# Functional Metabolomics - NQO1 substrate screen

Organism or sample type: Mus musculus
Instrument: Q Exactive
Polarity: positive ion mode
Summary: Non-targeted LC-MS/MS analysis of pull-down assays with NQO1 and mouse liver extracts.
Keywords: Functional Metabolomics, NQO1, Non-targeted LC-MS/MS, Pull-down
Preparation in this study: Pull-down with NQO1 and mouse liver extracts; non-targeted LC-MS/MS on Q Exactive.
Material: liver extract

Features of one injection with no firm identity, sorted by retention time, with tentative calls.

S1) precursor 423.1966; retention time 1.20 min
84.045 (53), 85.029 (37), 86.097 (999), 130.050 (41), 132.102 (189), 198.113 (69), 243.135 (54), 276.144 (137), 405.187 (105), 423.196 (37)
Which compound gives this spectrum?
Losses from the precursor: H2O to 405.187. Likely formula C17H30N2O10 ([M+H]+, ion C17H31N2O10+).

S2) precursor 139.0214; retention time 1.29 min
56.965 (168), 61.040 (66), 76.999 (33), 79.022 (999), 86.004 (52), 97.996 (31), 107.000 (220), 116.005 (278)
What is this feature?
Tentative formulas, best first: C7H7OS+ (score 0.61, explains 31%). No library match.

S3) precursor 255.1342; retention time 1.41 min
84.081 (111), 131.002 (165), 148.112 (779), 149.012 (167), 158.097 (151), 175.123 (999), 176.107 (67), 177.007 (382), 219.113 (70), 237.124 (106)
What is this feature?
Losses from the precursor: H2O to 237.124. Tentatively pyrraline, NC(CCCCn1c(C=O)ccc1CO)C(=O)O (C12H18N2O4, [M+H]+).
Possible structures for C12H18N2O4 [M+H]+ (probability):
  pyrraline, NC(CCCCn1c(C=O)ccc1CO)C(=O)O: 0.68
  NC(CCCCc1cc(CO)[nH]c1C=O)C(=O)O: 0.04
  something else: 0.28

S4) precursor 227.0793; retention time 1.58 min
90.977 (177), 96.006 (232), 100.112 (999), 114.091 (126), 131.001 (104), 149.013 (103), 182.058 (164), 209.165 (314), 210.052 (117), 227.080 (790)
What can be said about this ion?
Losses from the precursor: NH3 to 210.052, CH3NO to 182.058. Ion formula C11H12N2NaO2+; adduct and structure open.

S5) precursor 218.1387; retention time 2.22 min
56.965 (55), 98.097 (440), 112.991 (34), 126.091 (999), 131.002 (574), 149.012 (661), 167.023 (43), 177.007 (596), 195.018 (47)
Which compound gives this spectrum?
Ion formula C10H20NO4+; adduct and structure open. Much of the strong signal is not assigned to this ion.

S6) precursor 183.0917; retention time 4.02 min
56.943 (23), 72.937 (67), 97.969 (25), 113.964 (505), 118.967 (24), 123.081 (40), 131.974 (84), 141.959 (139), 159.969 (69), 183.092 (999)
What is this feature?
Reads as inorganic or metal-containing ion.

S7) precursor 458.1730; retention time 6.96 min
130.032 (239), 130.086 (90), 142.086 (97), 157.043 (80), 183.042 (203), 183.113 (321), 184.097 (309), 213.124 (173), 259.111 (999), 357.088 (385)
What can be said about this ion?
Tentative formulas, best first: C18H33KN3O6S+ (score 0.10, explains 93%). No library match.

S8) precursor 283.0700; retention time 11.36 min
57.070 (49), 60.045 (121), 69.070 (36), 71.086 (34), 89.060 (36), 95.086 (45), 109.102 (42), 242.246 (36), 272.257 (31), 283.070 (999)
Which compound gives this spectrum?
No formula scored well. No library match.

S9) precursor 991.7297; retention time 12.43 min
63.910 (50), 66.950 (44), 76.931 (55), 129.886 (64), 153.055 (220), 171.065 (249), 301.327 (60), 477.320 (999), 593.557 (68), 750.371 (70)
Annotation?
No formula scored well. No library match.
